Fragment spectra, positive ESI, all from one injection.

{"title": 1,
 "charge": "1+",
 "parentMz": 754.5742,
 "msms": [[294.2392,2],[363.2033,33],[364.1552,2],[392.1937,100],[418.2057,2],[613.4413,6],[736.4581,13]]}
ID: Ion formula probably C43H81NO7P+. A better scan would help confirm this. Eluted at 1347 s.

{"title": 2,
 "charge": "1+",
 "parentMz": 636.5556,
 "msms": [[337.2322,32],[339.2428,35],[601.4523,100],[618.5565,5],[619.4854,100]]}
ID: Ion formula probably C39H74NO5+. A better scan would help confirm this. Much of the strong signal is not assigned to this ion. Eluted at 1350 s.

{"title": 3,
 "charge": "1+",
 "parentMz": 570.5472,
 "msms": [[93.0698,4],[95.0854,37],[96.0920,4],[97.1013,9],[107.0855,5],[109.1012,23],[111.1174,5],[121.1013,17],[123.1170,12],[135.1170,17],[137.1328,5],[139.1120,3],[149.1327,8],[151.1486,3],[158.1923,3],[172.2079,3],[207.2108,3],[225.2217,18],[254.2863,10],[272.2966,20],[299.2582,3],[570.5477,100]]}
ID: Ion formula probably C35H72NO4+. A better scan would help confirm this. Confidence 0.65. Eluted at 1352 s.
Peak formulas, by exact mass: 93.0698 = C7H9+; 95.0854 = C7H11+; 97.1013 = C7H13+; 107.0855 = C8H11+; 109.1012 = C8H13+; 111.1174 = C8H15+; 121.1013 = C9H13+; 123.1170 = C9H15+; 135.1170 = C10H15+; 137.1328 = C10H17+; 139.1120 = C9H15O+; 149.1327 = C11H17+; 151.1486 = C11H19+; 207.2108 = C15H27+; 225.2217 = C15H29O+; 299.2582 = C18H35O3+; 570.5477 = C35H72NO4+ (precursor)

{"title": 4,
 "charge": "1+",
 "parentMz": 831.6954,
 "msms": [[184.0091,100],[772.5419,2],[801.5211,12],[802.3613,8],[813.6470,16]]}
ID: Ion formula probably C47H96N2O7P+. A better scan would help confirm this. Eluted at 1355 s.

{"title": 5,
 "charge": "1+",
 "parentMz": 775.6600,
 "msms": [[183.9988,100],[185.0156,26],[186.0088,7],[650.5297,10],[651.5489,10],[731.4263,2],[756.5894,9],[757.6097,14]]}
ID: Ion formula probably C44H90N2O6P+. What was isolated is the M+2 isotope of that ion. Eluted at 1363 s.

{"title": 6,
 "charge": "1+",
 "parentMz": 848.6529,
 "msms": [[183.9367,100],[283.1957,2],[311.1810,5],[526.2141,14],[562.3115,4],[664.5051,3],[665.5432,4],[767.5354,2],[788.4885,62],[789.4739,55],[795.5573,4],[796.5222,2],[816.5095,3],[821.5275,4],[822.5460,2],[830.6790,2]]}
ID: Ion formula probably C50H91NO7P+. A better scan would help confirm this. Much of the strong signal is not assigned to this ion. Eluted at 1367 s.

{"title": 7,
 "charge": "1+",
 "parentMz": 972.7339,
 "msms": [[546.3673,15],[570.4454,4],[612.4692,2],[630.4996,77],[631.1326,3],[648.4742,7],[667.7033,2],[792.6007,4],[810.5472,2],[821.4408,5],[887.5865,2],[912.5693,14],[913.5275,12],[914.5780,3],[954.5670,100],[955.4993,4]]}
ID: Ion formula probably C54H102NO13+. A better scan would help confirm this. Eluted at 1376 s.

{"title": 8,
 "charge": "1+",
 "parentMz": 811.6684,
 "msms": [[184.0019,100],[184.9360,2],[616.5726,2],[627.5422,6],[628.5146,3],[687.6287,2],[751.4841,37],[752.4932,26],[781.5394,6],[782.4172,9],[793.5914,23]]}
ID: Ion formula probably C47H92N2O6P+. Another ion of the same compound would help confirm this. Eluted at 1377 s.

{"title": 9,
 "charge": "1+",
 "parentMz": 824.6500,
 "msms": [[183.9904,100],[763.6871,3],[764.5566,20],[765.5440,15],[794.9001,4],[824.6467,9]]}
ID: Ion formula probably C48H91NO7P+. A better scan would help confirm this. Eluted at 1379 s.

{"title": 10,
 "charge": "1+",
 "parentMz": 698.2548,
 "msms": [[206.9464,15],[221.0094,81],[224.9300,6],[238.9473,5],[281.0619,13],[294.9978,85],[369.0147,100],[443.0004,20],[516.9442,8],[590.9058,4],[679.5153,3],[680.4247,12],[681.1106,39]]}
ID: Likely siloxane background ion. A better scan would help confirm this. Confidence 0.93. Eluted at 1380 s.

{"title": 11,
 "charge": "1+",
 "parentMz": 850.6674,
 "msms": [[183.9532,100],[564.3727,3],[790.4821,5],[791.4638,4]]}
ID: Ion formula probably C50H93NO7P+. A better scan would help confirm this. Much of the strong signal is not assigned to this ion. Eluted at 1384 s.

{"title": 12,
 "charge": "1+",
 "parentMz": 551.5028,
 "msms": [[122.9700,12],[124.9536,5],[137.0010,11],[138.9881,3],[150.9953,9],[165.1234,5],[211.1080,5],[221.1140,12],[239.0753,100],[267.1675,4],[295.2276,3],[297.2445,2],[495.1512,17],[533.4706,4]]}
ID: The ion is C35H67O4+. A better scan would help confirm this. Much of the strong signal is not assigned to this ion. Eluted at 1385 s.

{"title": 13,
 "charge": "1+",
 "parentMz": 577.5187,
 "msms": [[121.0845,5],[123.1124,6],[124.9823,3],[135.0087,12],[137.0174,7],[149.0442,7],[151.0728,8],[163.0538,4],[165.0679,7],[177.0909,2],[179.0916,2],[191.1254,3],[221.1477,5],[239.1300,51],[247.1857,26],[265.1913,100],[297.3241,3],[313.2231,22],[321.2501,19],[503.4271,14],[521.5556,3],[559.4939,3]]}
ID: The ion is C37H69O4+. A better scan would help confirm this. Much of the strong signal is not assigned to this ion. Eluted at 1387 s.

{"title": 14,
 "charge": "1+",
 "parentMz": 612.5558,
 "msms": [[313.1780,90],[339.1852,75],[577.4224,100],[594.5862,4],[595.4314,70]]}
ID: Ion formula probably C37H74NO5+. A better scan would help confirm this. Much of the strong signal is not assigned to this ion. Eluted at 1387 s.

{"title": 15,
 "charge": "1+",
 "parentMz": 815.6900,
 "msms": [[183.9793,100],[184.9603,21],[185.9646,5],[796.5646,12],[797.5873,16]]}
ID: A weak lead: SM 42:2;O2, C47H93N2O6P, [M+H]+. What was isolated is the M+2 isotope of that ion. Confidence 0.60. Eluted at 1388 s.

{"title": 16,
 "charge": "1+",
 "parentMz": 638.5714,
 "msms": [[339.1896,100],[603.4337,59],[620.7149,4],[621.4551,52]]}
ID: Ion formula probably C39H76NO5+. A better scan would help confirm this. Much of the strong signal is not assigned to this ion. Eluted at 1392 s.

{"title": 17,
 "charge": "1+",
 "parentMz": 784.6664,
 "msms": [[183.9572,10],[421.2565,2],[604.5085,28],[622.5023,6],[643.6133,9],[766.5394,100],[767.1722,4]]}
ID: The ion is C46H90NO8+. A better scan would help confirm this. Much of the strong signal is not assigned to this ion. Eluted at 1406 s.

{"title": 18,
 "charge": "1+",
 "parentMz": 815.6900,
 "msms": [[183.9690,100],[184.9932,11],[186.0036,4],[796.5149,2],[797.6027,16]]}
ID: Ion formula probably C47H94N2O6P+. What was isolated is the M+2 isotope of that ion. Eluted at 1415 s.

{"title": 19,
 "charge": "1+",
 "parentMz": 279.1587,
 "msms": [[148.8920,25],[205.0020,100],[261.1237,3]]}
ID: Ion formula probably C16H23O4+. Much of the strong signal is not assigned to this ion. Eluted at 1421 s.

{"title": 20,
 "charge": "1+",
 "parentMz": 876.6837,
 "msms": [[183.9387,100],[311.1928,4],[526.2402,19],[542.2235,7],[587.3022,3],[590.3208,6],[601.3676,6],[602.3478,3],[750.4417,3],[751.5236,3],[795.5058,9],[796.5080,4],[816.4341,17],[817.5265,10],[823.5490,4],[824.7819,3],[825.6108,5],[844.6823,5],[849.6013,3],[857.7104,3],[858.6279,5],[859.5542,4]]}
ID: Ion formula probably C52H95NO7P+. A better scan would help confirm this. Much of the strong signal is not assigned to this ion. Eluted at 1429 s.

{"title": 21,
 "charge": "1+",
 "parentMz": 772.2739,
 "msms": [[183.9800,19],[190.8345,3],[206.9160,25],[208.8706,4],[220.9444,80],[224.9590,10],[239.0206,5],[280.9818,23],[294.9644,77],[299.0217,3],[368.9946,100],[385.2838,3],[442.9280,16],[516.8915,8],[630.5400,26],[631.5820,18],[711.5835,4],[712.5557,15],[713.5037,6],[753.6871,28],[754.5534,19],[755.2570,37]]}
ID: Likely siloxane background ion. A better scan would help confirm this. Confidence 0.93. Eluted at 1430 s.

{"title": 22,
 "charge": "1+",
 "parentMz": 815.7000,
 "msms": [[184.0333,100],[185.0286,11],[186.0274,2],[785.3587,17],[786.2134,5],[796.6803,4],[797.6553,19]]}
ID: The ion is C47H96N2O6P+. A better scan would help confirm this. Much of the strong signal is not assigned to this ion. Eluted at 1435 s.

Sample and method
Instrument: LTQ Velos ETD
This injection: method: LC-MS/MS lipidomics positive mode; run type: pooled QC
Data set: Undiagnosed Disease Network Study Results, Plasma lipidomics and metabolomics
